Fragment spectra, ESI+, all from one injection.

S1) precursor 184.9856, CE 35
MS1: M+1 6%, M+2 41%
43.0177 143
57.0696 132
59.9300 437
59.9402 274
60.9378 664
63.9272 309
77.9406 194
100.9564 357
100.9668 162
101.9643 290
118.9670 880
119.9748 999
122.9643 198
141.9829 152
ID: Reads as inorganic or metal-containing ion. RT = 696 s

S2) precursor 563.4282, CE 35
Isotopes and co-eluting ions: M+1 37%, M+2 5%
69.0697 11
83.0854 11
95.0853 20
97.0646 17
97.1009 13
109.1009 15
113.0596 13
123.0801 22
247.1667 39
339.2500 999 C18H36NaO4+
563.4274 275 precursor
ID: Best ion formula, uncertain: C32H60NaO6+. RT = 697 s

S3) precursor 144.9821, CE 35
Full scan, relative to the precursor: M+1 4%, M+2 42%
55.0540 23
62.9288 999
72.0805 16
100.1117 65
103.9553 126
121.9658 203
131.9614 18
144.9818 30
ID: Reads as inorganic or metal-containing ion. RT = 699 s

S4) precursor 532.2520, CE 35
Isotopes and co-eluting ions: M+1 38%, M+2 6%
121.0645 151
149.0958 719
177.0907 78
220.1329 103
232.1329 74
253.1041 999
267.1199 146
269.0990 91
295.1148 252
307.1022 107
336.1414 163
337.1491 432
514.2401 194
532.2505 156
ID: Neutral losses: H2O to 514.2401. Ranked ion formulas (unconfirmed): C26H39NNaO9+ 0.78. Top candidate: [M+Na]+ of C26H39NO9. If C26H39NNaO9+: assigned ions: 514.2401 C26H37NNaO8+, 337.1491 C14H25O9+, 336.1414 C15H23NNaO6+, 307.1022 C12H19O9+, 295.1148 C13H20NaO6+, 269.0990 C11H18NaO6+, 267.1199 C12H20NaO5+, 253.1041 C11H18NaO5+, 232.1329 C14H18NO2+, 220.1329 C13H18NO2+, 177.0907 C11H13O2+, 149.0958 C10H13O+, 121.0645 C8H9O+. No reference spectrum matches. RT = 699 s

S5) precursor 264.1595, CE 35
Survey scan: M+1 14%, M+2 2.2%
70.0649 105 C4H8N+
88.0755 579 C4H10NO+
89.0728 26
89.0788 203
107.0852 24
109.0647 48 C7H9O+
110.0680 34
121.0646 182 C8H9O+
122.0680 132
128.1068 266 C7H14NO+
129.1102 182
149.0960 598 C10H13O+
150.0994 999
199.0614 26
ID: C15H22NO3+; most likely C15H21NO3 as [M+H]+. No structure assigned. RT = 699 s.
Chance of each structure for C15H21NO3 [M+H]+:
- 1-(4-methoxyphenyl)-2-methyl-2-morpholin-4-ylpropan-1-one, COc1ccc(C(=O)C(C)(C)N2CCOCC2)cc1, p=27%
- 1-(3-methoxyphenyl)-2-methyl-2-morpholin-4-ylpropan-1-one, COc1cccc(C(=O)C(C)(C)N2CCOCC2)c1, p=5%
- 2-(4-methoxyphenyl)-2-methyl-1-morpholin-4-ylpropan-1-one, COc1ccc(C(C)(C)C(=O)N2CCOCC2)cc1, p=4%
- not listed, p=64%

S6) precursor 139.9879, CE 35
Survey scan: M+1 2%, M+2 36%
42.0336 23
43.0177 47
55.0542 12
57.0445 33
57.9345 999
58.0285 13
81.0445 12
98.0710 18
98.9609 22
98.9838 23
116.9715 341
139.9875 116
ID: Reads as inorganic or metal-containing ion. RT = 699 s

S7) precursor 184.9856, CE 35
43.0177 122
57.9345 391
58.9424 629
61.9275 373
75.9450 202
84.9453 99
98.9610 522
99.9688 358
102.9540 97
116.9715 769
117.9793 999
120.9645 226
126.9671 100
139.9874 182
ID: Reads as inorganic or metal-containing ion. RT = 700 s

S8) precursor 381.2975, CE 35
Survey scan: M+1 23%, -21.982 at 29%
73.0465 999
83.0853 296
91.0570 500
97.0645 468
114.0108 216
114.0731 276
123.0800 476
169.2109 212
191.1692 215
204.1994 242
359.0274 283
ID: The ion is C21H42NaO4+. This ion alone may not settle the call. Much of the strong signal is not assigned to this ion. RT = 700 s

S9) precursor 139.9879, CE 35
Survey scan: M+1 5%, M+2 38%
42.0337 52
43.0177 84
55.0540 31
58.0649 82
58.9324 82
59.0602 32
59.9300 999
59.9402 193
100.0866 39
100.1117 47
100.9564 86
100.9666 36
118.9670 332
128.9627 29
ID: Reads as inorganic or metal-containing ion. RT = 700 s

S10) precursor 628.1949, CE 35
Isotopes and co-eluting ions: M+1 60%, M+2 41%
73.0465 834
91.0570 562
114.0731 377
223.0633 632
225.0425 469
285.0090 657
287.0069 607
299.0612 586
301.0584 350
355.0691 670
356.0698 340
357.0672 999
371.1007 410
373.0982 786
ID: Reads as siloxane background ion. This scan alone may not settle the call. RT = 701 s

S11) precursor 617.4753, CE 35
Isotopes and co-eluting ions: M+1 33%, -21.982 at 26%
95.0853 53 C7H11+
97.0645 35 C6H9O+
128.8277 37
135.1156 42 C10H15+
159.9465 36
165.0363 37
208.8767 37
245.9795 39
337.2346 83 C18H34NaO4+
339.2497 343 C18H36NaO4+
449.0547 41
613.1681 38
617.4739 999 precursor
ID: C36H66NaO6+; most likely C36H66O6 as [M+Na]+. No structure assigned. This ion alone may not settle the call. RT = 701 s

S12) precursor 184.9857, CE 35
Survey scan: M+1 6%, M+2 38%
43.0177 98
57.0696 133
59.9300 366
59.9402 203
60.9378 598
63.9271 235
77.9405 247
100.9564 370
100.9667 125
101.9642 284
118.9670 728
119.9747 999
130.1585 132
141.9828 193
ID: Reads as inorganic or metal-containing ion. RT = 701 s

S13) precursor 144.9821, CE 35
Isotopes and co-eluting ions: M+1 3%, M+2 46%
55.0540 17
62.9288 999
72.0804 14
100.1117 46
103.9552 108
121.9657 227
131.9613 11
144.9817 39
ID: Reads as inorganic or metal-containing ion. RT = 702 s

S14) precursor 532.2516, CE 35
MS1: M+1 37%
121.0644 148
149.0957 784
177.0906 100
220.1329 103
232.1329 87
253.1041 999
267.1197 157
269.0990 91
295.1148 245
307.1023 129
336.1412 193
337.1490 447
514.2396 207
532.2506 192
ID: Neutral losses: H2O to 514.2396. Ranked ion formulas (unconfirmed): C26H39NNaO9+ 0.78. Top candidate: [M+Na]+ of C26H39NO9. If C26H39NNaO9+: peaks explained: 514.2396 C26H37NNaO8+, 337.1490 C14H25O9+, 336.1412 C15H23NNaO6+, 307.1023 C12H19O9+, 295.1148 C13H20NaO6+, 269.0990 C11H18NaO6+, 267.1197 C12H20NaO5+, 253.1041 C11H18NaO5+, 232.1329 C14H18NO2+, 220.1329 C13H18NO2+, 177.0906 C11H13O2+, 149.0957 C10H13O+, 121.0644 C8H9O+. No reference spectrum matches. RT = 702 s

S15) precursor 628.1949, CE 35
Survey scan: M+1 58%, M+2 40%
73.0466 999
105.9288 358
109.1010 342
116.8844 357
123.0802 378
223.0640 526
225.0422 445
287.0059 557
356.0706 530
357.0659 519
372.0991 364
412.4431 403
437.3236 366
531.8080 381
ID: Reads as siloxane background ion. This scan alone may not settle the call. RT = 702 s

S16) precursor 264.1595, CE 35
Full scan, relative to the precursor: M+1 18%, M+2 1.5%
70.0649 82 C4H8N+
71.0682 41
88.0754 655 C4H10NO+
89.0788 245
93.0697 21
109.0644 100 C7H9O+
110.0680 56
121.0645 232 C8H9O+
122.0679 255
128.1067 268 C7H14NO+
129.1101 190
149.0959 619 C10H13O+
150.0993 999
178.0941 46
ID: C15H22NO3+; most likely C15H21NO3 as [M+H]+. No structure assigned. RT = 703 s.
Chance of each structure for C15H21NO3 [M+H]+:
- 1-(4-methoxyphenyl)-2-methyl-2-morpholin-4-ylpropan-1-one, COc1ccc(C(=O)C(C)(C)N2CCOCC2)cc1, p=27%
- 1-(3-methoxyphenyl)-2-methyl-2-morpholin-4-ylpropan-1-one, COc1cccc(C(=O)C(C)(C)N2CCOCC2)c1, p=5%
- 2-(4-methoxyphenyl)-2-methyl-1-morpholin-4-ylpropan-1-one, COc1ccc(C(C)(C)C(=O)N2CCOCC2)cc1, p=4%
- not listed, p=64%

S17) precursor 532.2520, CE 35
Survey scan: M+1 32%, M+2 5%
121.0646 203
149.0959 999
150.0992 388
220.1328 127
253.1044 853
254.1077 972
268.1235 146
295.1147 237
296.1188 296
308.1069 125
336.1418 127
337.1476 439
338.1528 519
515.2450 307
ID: Formula: undetermined. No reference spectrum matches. RT = 703 s

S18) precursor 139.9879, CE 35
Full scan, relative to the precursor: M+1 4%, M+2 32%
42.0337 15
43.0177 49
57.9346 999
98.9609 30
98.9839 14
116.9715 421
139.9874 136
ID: Reads as inorganic or metal-containing ion. RT = 703 s

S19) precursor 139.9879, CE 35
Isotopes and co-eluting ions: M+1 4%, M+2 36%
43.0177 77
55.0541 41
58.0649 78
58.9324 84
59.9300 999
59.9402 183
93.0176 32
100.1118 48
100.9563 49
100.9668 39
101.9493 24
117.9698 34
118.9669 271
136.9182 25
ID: Reads as inorganic or metal-containing ion. RT = 704 s

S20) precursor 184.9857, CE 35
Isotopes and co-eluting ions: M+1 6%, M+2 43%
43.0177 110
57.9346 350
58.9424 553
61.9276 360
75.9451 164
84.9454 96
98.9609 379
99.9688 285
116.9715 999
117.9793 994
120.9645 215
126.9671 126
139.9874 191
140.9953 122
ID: Reads as inorganic or metal-containing ion. RT = 705 s

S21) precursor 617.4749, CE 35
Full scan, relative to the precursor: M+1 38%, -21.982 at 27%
97.0640 34 C6H9O+
104.1065 28
123.0800 47 C8H11O+
154.8098 26
264.2719 28
337.2343 240 C18H34NaO4+
339.2499 449 C18H36NaO4+
448.8898 30
617.4743 999 precursor
ID: C36H66NaO6+; most likely C36H66O6 as [M+Na]+. No structure assigned. This ion alone may not settle the call. RT = 705 s

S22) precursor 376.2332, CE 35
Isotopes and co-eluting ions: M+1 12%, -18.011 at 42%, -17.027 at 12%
95.0852 382 C7H11+
97.0645 999 C6H9O+
99.0438 681 C5H7O2+
109.0645 445 C7H9O+
111.0801 287 C7H11O+
113.0594 534 C6H9O2+
115.0539 351 C9H7+
115.0750 441 C6H11O2+
121.1008 265 C9H13+
123.0801 538 C8H11O+
133.0644 329 C9H9O+
137.0958 353 C9H13O+
193.1010 355 C15H13+
257.0722 871
ID: C18H34NO7+; most likely C18H30O7 as [M+NH4]+. No structure assigned. RT = 705 s

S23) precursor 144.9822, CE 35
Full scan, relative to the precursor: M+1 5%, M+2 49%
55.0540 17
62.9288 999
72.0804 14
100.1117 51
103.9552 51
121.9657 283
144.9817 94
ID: Reads as inorganic or metal-containing ion. RT = 705 s

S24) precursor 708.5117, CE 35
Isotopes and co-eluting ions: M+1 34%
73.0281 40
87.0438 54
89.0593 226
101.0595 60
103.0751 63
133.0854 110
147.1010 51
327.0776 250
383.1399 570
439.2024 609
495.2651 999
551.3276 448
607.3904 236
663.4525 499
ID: Neutral losses: C2H7N to 663.4525. Formula: undetermined. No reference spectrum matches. RT = 706 s

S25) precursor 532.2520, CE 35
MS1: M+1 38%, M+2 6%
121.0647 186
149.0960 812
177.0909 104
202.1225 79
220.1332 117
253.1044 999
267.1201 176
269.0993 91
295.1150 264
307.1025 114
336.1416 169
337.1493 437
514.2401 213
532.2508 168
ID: Neutral losses: H2O to 514.2401. Ranked ion formulas (unconfirmed): C26H39NNaO9+ 0.81. Top candidate: [M+Na]+ of C26H39NO9. If C26H39NNaO9+: main product ions: 514.2401 C26H37NNaO8+, 336.1416 C15H23NNaO6+, 295.1150 C13H20NaO6+, 269.0993 C11H18NaO6+, 267.1201 C12H20NaO5+, 253.1044 C11H18NaO5+, 220.1332 C13H18NO2+, 202.1225 C13H16NO+, 177.0909 C11H13O2+, 149.0960 C10H13O+, 121.0647 C8H9O+. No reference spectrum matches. RT = 706 s

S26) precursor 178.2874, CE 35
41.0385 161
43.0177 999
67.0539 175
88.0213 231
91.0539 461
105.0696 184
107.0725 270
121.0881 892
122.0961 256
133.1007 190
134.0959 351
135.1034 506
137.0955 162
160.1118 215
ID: Formula: undetermined. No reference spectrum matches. RT = 707 s

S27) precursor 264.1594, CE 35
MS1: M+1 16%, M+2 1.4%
70.0649 75 C4H8N+
88.0755 607 C4H10NO+
89.0788 241
92.0571 24
109.0646 70 C7H9O+
110.0679 56
115.0944 21
121.0646 231 C8H9O+
122.0679 239
128.1068 240 C7H14NO+
129.1103 178
149.0960 582 C10H13O+
150.0993 999
178.0940 50
ID: C15H22NO3+; most likely C15H21NO3 as [M+H]+. No structure assigned. RT = 707 s.
Chance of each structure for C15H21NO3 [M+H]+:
- 1-(4-methoxyphenyl)-2-methyl-2-morpholin-4-ylpropan-1-one, COc1ccc(C(=O)C(C)(C)N2CCOCC2)cc1, p=27%
- 1-(3-methoxyphenyl)-2-methyl-2-morpholin-4-ylpropan-1-one, COc1cccc(C(=O)C(C)(C)N2CCOCC2)c1, p=5%
- 2-(4-methoxyphenyl)-2-methyl-1-morpholin-4-ylpropan-1-one, COc1ccc(C(C)(C)C(=O)N2CCOCC2)cc1, p=4%
- not listed, p=64%

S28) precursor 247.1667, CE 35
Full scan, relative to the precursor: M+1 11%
66.0336 16
83.0601 25
107.0601 29
124.0866 999 C6H10N3+
148.0865 36
165.1130 10
ID: Best ion formula, uncertain: C12H19N6+. RT = 707 s

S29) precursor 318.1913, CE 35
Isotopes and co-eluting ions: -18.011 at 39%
55.0540 152 C4H7+
95.0852 215 C7H11+
97.0644 999 C6H9O+
99.0437 639 C5H7O2+
101.0594 536 C5H9O2+
109.0644 272 C7H9O+
109.1009 214 C8H13+
111.0437 151 C6H7O2+
113.0593 186 C6H9O2+
115.0750 367 C6H11O2+
121.1008 136 C9H13+
123.0801 369 C8H11O+
137.0955 168 C9H13O+
169.0855 168 C9H13O3+
ID: C15H28NO6+; most likely C15H24O6 as [M+NH4]+. No structure assigned. RT = 707 s.
Chance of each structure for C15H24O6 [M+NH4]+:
- CC=COC1C(C2COC(C)(C)O2)OC2OC(C)(C)OC21, p=11%
- not listed, p=89%

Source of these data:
Source: Homo sapiens
Instrument: Thermo Orbitrap Fusion Lumos Tribrid
Study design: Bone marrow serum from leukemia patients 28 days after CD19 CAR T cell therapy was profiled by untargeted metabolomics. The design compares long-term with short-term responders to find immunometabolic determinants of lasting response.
Method: reversed-phase positive
Treatment: CD19 CAR T cell therapy
Time: day 28 after CAR T infusion
Clinical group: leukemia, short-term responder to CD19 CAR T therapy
Material: bone marrow serum
Title: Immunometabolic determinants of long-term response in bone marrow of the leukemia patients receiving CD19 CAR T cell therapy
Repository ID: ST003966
